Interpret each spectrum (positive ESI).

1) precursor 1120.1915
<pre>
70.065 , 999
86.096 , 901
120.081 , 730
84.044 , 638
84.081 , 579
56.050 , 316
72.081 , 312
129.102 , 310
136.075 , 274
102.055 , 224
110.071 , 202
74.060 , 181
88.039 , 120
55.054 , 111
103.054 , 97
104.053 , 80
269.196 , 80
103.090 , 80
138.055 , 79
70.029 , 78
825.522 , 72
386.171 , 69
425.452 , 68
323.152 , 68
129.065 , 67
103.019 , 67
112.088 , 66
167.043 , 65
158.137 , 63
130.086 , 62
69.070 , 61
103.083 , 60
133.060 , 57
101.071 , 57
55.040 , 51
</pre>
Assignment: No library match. Formula: undetermined. Small ions: 138.055 C7H8NO2+, 136.075 C8H10NO+, 130.086 C6H12NO2+, 129.102 C6H13N2O+, 129.065 C5H9N2O2+, 120.081 C8H10N+, 110.071 C5H8N3+, 103.054 C8H7+, 102.055 C4H8NO2+, 101.071 C4H9N2O+, 88.039 C3H6NO2+, 86.096 C5H12N+, 84.081 C5H10N+, 84.044 C4H6NO+, 74.060 C3H8NO+, 72.081 C4H10N+, 70.065 C4H8N+, 70.029 C3H4NO+, 69.070 C5H9+, 56.050 C3H6N+, 55.054 C4H7+. RT 325 s.

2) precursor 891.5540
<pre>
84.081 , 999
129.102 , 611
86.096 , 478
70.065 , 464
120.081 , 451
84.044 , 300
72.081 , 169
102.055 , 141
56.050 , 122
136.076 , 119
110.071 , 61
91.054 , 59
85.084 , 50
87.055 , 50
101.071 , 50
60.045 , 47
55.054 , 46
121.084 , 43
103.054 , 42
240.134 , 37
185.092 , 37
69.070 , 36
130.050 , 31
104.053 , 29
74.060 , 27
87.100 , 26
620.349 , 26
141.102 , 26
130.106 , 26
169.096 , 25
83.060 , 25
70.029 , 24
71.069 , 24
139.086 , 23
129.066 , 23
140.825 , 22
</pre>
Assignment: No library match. Formula: undetermined. Small ions: 136.076 C8H10NO+, 129.102 C6H13N2O+, 120.081 C8H10N+, 110.071 C5H8N3+, 102.055 C4H8NO2+, 91.054 C7H7+, 86.096 C5H12N+, 84.081 C5H10N+, 84.044 C4H6NO+, 72.081 C4H10N+, 70.065 C4H8N+, 56.050 C3H6N+. RT 318 s.

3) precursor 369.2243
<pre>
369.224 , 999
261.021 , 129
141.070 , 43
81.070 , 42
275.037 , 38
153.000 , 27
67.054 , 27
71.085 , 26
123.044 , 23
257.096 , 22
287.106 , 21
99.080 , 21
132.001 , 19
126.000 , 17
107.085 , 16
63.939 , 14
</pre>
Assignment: Composition C18H34NaO6+; not identified further. Another ion of the same compound would help confirm this. RT 323 s.

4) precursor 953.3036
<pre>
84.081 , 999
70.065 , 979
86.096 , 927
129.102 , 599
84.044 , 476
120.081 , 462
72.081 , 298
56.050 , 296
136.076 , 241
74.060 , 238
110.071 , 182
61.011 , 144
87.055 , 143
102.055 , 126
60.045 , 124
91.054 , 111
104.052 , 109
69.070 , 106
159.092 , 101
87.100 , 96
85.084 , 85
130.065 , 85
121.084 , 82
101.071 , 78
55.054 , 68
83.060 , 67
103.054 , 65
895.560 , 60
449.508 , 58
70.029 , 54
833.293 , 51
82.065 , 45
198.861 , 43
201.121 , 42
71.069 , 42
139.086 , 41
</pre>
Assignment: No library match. Formula: undetermined. Small ions: 159.092 C10H11N2+, 136.076 C8H10NO+, 130.065 C9H8N+, 129.102 C6H13N2O+, 120.081 C8H10N+, 110.071 C5H8N3+, 103.054 C8H7+, 102.055 C4H8NO2+, 101.071 C4H9N2O+, 91.054 C7H7+, 87.055 C3H7N2O+, 86.096 C5H12N+, 84.081 C5H10N+, 84.044 C4H6NO+, 83.060 C4H7N2+, 74.060 C3H8NO+, 72.081 C4H10N+, 70.065 C4H8N+, 70.029 C3H4NO+, 69.070 C5H9+, 60.045 C2H6NO+, 56.050 C3H6N+, 55.054 C4H7+. RT 314 s.

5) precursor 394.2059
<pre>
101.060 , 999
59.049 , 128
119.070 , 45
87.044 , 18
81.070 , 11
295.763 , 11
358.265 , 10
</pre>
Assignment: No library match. Tentative formulas, best first: C17H32NO9+ (90% of fragment height). The first would be C17H28O9 as [M+NH4]+. If C17H32NO9+: peaks explained: 119.070 C5H11O3+, 101.060 C5H9O2+, 59.049 C3H7O+. RT 317 s.

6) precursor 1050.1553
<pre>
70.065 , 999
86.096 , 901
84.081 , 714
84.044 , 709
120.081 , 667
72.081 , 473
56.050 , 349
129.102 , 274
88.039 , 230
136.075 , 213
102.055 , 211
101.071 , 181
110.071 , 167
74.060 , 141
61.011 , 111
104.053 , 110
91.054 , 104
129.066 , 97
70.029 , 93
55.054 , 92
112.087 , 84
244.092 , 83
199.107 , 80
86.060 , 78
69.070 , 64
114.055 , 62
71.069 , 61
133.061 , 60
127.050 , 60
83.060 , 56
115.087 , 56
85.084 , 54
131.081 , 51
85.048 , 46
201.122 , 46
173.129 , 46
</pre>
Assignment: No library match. Formula: undetermined. Small ions: 136.075 C8H10NO+, 131.081 C5H11N2O2+, 129.102 C6H13N2O+, 129.066 C5H9N2O2+, 127.050 C5H7N2O2+, 120.081 C8H10N+, 115.087 C5H11N2O+, 114.055 C5H8NO2+, 112.087 C5H10N3+, 110.071 C5H8N3+, 102.055 C4H8NO2+, 101.071 C4H9N2O+, 91.054 C7H7+, 88.039 C3H6NO2+, 86.096 C5H12N+, 86.060 C4H8NO+, 84.081 C5H10N+, 84.044 C4H6NO+, 83.060 C4H7N2+, 74.060 C3H8NO+, 72.081 C4H10N+, 70.065 C4H8N+, 70.029 C3H4NO+, 69.070 C5H9+, 56.050 C3H6N+, 55.054 C4H7+. RT 315 s.

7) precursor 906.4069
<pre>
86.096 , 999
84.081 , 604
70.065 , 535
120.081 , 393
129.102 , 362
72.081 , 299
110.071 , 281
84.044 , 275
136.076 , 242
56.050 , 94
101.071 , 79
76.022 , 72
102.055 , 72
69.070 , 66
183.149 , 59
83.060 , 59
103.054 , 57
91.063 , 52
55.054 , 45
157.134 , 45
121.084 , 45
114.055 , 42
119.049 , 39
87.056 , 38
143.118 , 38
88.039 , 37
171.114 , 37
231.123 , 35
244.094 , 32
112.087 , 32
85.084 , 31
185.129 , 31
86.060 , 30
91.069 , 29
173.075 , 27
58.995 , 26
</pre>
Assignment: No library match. Formula: undetermined. Small ions: 136.076 C8H10NO+, 129.102 C6H13N2O+, 120.081 C8H10N+, 110.071 C5H8N3+, 103.054 C8H7+, 102.055 C4H8NO2+, 101.071 C4H9N2O+, 86.096 C5H12N+, 84.081 C5H10N+, 84.044 C4H6NO+, 83.060 C4H7N2+, 72.081 C4H10N+, 70.065 C4H8N+, 69.070 C5H9+, 56.050 C3H6N+. RT 325 s.

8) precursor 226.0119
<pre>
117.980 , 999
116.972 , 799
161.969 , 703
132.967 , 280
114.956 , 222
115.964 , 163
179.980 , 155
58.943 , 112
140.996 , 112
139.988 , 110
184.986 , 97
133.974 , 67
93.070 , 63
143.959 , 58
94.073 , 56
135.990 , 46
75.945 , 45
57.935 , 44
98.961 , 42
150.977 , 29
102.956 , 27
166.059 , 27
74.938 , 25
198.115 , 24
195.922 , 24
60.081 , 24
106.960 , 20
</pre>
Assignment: Reads as inorganic or metal-containing ion. Confidence 0.80. RT 324 s.

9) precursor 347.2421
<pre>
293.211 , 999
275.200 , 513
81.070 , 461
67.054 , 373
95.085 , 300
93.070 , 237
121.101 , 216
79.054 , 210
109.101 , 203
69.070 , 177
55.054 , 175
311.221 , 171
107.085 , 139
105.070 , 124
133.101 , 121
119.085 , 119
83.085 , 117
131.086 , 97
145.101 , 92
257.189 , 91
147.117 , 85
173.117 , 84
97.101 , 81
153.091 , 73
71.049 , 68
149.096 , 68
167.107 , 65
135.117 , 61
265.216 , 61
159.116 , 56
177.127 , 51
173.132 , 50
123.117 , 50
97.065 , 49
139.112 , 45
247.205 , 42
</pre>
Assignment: Likely formula C18H34O6 ([M+H]+, ion C18H35O6+). Confidence 0.98. RT 323 s.
Fragment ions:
- 311.221: C18H31O4+ (2 H2O lost)
- 293.211: C18H29O3+ (3 H2O lost)
- 275.200: C18H27O2+ (H8O4 lost)
- 265.216: C17H29O2+ (CH6O4 lost)
- 257.189: C18H25O+ (H10O5 lost)
- 247.205: C17H27O+
- 177.127: C12H17O+
- 173.132: C13H17+
- 173.117: C9H17O3+
- 167.107: C10H15O2+
- 159.116: C12H15+
- 153.091: C9H13O2+
- 149.096: C10H13O+
- 147.117: C11H15+
- 145.101: C11H13+
- 139.112: C9H15O+
- 135.117: C10H15+
- 133.101: C10H13+
- 131.086: C10H11+
- 123.117: C9H15+
- 121.101: C9H13+
- 119.085: C9H11+
- 109.101: C8H13+
- 107.085: C8H11+
- 105.070: C8H9+
- 97.101: C7H13+
- 97.065: C6H9O+
- 95.085: C7H11+
- 93.070: C7H9+
- 83.085: C6H11+
- 81.070: C6H9+
- 79.054: C6H7+
- 71.049: C4H7O+
- 69.070: C5H9+
- 67.054: C5H7+
- 55.054: C4H7+
Possible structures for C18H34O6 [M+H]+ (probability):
- 30% Phloionic acid, O=C(O)CCCCCCCC(O)C(O)CCCCCCCC(=O)O
- 70% other

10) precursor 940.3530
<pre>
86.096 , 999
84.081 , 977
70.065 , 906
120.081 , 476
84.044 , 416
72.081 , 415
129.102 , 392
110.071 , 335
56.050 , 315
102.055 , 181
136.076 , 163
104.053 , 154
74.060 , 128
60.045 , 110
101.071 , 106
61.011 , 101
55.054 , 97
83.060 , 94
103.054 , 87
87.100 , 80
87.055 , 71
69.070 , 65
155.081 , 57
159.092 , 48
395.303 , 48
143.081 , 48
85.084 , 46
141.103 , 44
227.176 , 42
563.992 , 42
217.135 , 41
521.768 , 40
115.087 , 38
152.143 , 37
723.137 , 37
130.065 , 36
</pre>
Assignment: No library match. Formula: undetermined. Small ions: 136.076 C8H10NO+, 129.102 C6H13N2O+, 120.081 C8H10N+, 110.071 C5H8N3+, 103.054 C8H7+, 102.055 C4H8NO2+, 101.071 C4H9N2O+, 87.055 C3H7N2O+, 86.096 C5H12N+, 84.081 C5H10N+, 84.044 C4H6NO+, 83.060 C4H7N2+, 74.060 C3H8NO+, 72.081 C4H10N+, 70.065 C4H8N+, 69.070 C5H9+, 60.045 C2H6NO+, 56.050 C3H6N+, 55.054 C4H7+. RT 317 s.

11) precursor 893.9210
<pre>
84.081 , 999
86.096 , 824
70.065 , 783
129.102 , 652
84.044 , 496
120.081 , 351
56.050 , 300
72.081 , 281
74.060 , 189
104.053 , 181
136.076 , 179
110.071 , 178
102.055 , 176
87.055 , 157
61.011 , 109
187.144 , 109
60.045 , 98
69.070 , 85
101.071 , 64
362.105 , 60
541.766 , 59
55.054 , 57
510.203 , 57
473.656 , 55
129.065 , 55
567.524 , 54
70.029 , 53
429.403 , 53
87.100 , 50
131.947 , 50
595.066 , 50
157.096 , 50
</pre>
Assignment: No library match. Formula: undetermined. Small ions: 136.076 C8H10NO+, 129.102 C6H13N2O+, 129.065 C5H9N2O2+, 120.081 C8H10N+, 110.071 C5H8N3+, 102.055 C4H8NO2+, 101.071 C4H9N2O+, 87.055 C3H7N2O+, 86.096 C5H12N+, 84.081 C5H10N+, 84.044 C4H6NO+, 74.060 C3H8NO+, 72.081 C4H10N+, 70.065 C4H8N+, 70.029 C3H4NO+, 69.070 C5H9+, 60.045 C2H6NO+, 56.050 C3H6N+, 55.054 C4H7+. RT 321 s.

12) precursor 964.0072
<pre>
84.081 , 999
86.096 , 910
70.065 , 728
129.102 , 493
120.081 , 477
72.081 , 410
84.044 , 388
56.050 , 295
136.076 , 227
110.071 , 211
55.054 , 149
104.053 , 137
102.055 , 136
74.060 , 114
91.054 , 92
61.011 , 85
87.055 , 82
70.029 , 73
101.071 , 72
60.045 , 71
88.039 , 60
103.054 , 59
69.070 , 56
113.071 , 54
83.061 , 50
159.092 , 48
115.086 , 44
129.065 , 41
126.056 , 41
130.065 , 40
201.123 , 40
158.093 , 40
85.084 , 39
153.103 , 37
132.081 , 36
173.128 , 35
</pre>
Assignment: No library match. Formula: undetermined. Small ions: 136.076 C8H10NO+, 129.102 C6H13N2O+, 120.081 C8H10N+, 113.071 C5H9N2O+, 110.071 C5H8N3+, 103.054 C8H7+, 102.055 C4H8NO2+, 101.071 C4H9N2O+, 91.054 C7H7+, 88.039 C3H6NO2+, 87.055 C3H7N2O+, 86.096 C5H12N+, 84.081 C5H10N+, 84.044 C4H6NO+, 83.061 C4H7N2+, 74.060 C3H8NO+, 72.081 C4H10N+, 70.065 C4H8N+, 70.029 C3H4NO+, 69.070 C5H9+, 60.045 C2H6NO+, 56.050 C3H6N+, 55.054 C4H7+. RT 319 s.

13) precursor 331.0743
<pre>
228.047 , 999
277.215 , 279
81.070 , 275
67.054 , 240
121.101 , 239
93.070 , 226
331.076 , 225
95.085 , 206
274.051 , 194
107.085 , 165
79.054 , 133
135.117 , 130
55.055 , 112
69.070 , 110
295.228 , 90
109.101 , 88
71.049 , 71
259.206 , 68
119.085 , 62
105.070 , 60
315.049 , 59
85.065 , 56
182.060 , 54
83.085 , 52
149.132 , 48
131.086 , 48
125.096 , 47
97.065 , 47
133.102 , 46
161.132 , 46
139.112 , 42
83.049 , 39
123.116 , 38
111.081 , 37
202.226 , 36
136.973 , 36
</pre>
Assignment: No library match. Tentative formulas, best first: C16H15N2O4S+ (78% of fragment height); C10H16N2NaO9+ (78% of fragment height). The first would be C16H14N2O4S as [M+H]+. If C16H15N2O4S+: fragments: 228.047 C13H10NOS+, 182.060 C12H8NO+, 131.086 C10H11+, 119.085 C9H11+, 107.085 C8H11+, 105.070 C8H9+, 97.065 C6H9O+, 93.070 C7H9+, 85.065 C5H9O+, 81.070 C6H9+, 79.054 C6H7+, 71.049 C4H7O+, 69.070 C5H9+, 67.054 C5H7+, 55.055 C4H7+. RT 322 s.

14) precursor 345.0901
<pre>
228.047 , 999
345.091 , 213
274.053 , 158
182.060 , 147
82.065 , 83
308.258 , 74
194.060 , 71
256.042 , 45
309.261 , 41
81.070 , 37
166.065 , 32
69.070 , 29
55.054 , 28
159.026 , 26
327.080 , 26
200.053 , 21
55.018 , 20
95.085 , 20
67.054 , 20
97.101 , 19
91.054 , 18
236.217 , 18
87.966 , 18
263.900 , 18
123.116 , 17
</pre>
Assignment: Likely formula C17H16N2O4S ([M+H]+, ion C17H17N2O4S+). Confidence 0.79. RT 324 s.
Fragment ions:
- 345.091: precursor
- 274.053: C14H12NO3S+ (C3H5NO lost)
- 256.042: C14H10NO2S+ (C3H7NO2 lost)
- 228.047: C13H10NOS+
- 194.060: C13H8NO+
- 182.060: C12H8NO+
- 82.065: C5H8N+

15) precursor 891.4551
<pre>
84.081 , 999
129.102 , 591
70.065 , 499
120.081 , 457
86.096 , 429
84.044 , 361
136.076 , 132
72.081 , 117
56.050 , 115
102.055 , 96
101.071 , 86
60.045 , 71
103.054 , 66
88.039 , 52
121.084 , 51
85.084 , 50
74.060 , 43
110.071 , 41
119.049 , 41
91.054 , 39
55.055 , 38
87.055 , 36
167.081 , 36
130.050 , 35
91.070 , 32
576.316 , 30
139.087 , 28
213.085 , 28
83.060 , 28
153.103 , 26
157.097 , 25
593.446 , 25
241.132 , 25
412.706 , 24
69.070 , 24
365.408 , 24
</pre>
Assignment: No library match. Formula: undetermined. Small ions: 136.076 C8H10NO+, 129.102 C6H13N2O+, 120.081 C8H10N+, 103.054 C8H7+, 102.055 C4H8NO2+, 101.071 C4H9N2O+, 88.039 C3H6NO2+, 86.096 C5H12N+, 84.081 C5H10N+, 84.044 C4H6NO+, 72.081 C4H10N+, 70.065 C4H8N+, 60.045 C2H6NO+, 56.050 C3H6N+. RT 318 s.

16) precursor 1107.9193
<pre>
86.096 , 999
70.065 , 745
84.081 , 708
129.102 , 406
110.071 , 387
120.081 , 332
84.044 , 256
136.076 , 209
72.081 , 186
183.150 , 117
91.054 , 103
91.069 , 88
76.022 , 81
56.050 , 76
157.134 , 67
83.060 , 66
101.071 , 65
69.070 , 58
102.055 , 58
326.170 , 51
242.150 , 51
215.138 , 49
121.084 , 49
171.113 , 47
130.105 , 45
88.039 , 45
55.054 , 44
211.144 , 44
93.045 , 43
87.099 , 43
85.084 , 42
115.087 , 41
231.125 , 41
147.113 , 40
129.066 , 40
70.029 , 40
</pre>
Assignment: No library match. Formula: undetermined. Small ions: 157.134 C8H17N2O+, 136.076 C8H10NO+, 129.102 C6H13N2O+, 120.081 C8H10N+, 110.071 C5H8N3+, 102.055 C4H8NO2+, 101.071 C4H9N2O+, 91.054 C7H7+, 86.096 C5H12N+, 84.081 C5H10N+, 84.044 C4H6NO+, 83.060 C4H7N2+, 72.081 C4H10N+, 70.065 C4H8N+, 69.070 C5H9+, 56.050 C3H6N+. RT 326 s.

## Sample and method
Organism or sample type: Mus musculus
MS platform: Q Exactive
Extract: 70% methanol
Material: cecum
Genotype: wild type
Data set: BAAT knockout mouse metabolome
MassIVE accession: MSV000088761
